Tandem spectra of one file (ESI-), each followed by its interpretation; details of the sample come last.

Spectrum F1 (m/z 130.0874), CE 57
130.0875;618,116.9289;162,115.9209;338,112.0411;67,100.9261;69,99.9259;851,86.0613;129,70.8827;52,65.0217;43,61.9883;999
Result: Ion formula probably C6H12NO2-. Some main peaks are unassigned, so the spectrum may be mixed. The spectrum may be mixed. It comes off at 468 s.

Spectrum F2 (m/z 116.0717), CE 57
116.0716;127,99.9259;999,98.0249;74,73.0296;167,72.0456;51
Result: Ion C5H10NO2-, likely [M-H]- of C5H11NO2; structure open. The spectrum may be mixed. It comes off at 467 s.

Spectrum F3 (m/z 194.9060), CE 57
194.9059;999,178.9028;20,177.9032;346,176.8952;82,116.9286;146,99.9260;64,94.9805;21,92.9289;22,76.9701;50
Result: Reads as inorganic or metal-containing ion. Estimated probability 0.80. It comes off at 468 s.

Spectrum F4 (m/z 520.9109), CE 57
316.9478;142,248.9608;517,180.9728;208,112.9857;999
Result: Reads as inorganic or metal-containing ion. Estimated probability 0.80. It comes off at 465 s.

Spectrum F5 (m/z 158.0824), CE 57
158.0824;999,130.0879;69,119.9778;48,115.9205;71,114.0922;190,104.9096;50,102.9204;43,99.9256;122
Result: Composition C7H12NO3-; not identified further. This scan alone may not settle the call. It comes off at 468 s.

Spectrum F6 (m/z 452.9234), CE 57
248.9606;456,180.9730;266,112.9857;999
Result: Reads as inorganic or metal-containing ion. Estimated probability 0.80. It comes off at 463 s.

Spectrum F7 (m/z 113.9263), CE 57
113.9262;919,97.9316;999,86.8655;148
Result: Reads as inorganic or metal-containing ion. This scan alone may not settle the call. Estimated probability 0.78. It comes off at 469 s.

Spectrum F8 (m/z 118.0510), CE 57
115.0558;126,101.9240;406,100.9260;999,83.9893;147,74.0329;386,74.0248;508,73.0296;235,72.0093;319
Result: Neutral losses: C2H6O to 72.0093. No formula scored well. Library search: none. The spectrum may be mixed. It comes off at 463 s.

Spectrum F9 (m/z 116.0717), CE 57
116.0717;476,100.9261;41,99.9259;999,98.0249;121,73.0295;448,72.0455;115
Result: Ion C5H10NO2-, likely [M-H]- of C5H11NO2; structure open. The spectrum may be mixed. It comes off at 462 s.

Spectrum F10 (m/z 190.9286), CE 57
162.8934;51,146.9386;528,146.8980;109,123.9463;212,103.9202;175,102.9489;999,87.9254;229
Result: Reads as inorganic or metal-containing ion. Estimated probability 0.80. It comes off at 469 s.

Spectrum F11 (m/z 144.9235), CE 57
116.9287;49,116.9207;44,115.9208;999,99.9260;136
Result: Reads as inorganic or metal-containing ion. Estimated probability 0.80. It comes off at 466 s.

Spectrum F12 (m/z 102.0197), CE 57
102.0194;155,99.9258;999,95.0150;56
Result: Composition C3H4NO3-; not identified further. This scan alone may not settle the call. The spectrum may be mixed. It comes off at 465 s.

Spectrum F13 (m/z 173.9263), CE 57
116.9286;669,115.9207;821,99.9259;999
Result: Reads as metal adduct ion. Estimated probability 0.86. It comes off at 462 s.

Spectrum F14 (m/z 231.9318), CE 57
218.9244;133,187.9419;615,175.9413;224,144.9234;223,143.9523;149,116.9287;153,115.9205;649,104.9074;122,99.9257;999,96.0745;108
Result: Reads as inorganic or metal-containing ion. Estimated probability 0.80. It comes off at 470 s.

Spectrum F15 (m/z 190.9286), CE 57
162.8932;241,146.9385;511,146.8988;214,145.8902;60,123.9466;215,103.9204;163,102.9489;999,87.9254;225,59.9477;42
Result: Reads as inorganic or metal-containing ion. Estimated probability 0.80. It comes off at 465 s.

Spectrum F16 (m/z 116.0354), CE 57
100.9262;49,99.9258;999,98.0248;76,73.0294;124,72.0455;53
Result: Composition C4H6NO3-; not identified further. Some main peaks are unassigned, so the spectrum may be mixed. The spectrum may be mixed. It comes off at 467 s.

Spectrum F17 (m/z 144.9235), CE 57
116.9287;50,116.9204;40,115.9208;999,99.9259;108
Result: Reads as inorganic or metal-containing ion. Estimated probability 0.80. It comes off at 461 s.

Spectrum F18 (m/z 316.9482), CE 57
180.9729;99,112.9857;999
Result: Reads as salt cluster ion (C5H5O10Na4-). Estimated probability 0.91. It comes off at 466 s.

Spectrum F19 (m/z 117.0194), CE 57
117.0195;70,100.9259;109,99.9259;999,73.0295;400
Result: Likely Succinic acid, O=C(O)CCC(=O)O (C4H6O4, [M-H]-). The spectrum may be mixed. It comes off at 467 s.

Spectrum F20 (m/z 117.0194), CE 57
117.0194;183 = C4H5O4- precursor,100.9261;120,99.9259;603,99.0090;89 = C4H3O3- (loss of H2O),73.0295;999 = C3H5O2- (loss of CO2)
Result: Likely Succinic acid, O=C(O)CCC(=O)O (C4H6O4, [M-H]-). Estimated probability 0.75. It comes off at 463 s.
Structure candidates for C4H6O4 [M-H]-, most likely first: Succinic acid, O=C(O)CCC(=O)O 75% | not listed 25%

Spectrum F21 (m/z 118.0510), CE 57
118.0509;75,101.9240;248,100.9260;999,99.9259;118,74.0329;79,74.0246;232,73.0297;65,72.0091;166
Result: No formula scored well. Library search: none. The spectrum may be mixed. It comes off at 468 s.

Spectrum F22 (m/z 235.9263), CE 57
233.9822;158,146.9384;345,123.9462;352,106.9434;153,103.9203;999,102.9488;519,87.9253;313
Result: Reads as inorganic or metal-containing ion. Estimated probability 0.80. It comes off at 465 s.

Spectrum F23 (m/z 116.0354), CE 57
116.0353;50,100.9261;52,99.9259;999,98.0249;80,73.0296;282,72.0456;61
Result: Composition C4H6NO3-; not identified further. The spectrum may be mixed. It comes off at 461 s.

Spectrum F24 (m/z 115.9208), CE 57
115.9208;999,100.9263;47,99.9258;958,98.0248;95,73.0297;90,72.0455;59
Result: No formula scored well. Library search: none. It comes off at 466 s.

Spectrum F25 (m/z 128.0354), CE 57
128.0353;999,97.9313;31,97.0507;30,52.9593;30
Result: Ion formula probably C5H6NO3-. It comes off at 469 s.

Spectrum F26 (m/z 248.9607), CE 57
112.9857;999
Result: Reads as salt cluster ion (C4H4O8Na3-). Estimated probability 0.97. It comes off at 465 s.

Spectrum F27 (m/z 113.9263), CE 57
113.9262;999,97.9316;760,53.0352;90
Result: Reads as inorganic or metal-containing ion. This scan alone may not settle the call. Estimated probability 0.78. It comes off at 458 s.

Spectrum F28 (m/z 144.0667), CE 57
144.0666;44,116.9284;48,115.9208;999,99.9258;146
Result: Ion formula probably C6H10NO3-. May be an in-source fragment. Some main peaks are unassigned, so the spectrum may be mixed. It comes off at 461 s.

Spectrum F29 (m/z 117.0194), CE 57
117.0196;207 = C4H5O4- precursor,100.9260;136,99.9259;535,99.0090;112 = C4H3O3- (loss of H2O),73.0296;999 = C3H5O2- (loss of CO2)
Result: Likely Succinic acid, O=C(O)CCC(=O)O (C4H6O4, [M-H]-). Estimated probability 0.75. The spectrum may be mixed. It comes off at 458 s.
Structure candidates for C4H6O4 [M-H]-, most likely first: Succinic acid, O=C(O)CCC(=O)O 75% | not listed 25%

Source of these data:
Organism listed for the study: Eggerthella lenta
MS platform: Thermo Q Exactive HF hybrid Orbitrap
This injection: material: Bacterial culture supernatant; time: 56; chromatography: HILIC; ACQUITY UPLC BEH Amide (150 x 2.1mm,1.7um); strain: c; sample: R_c_TP4i_2; arg group: R
Dataset: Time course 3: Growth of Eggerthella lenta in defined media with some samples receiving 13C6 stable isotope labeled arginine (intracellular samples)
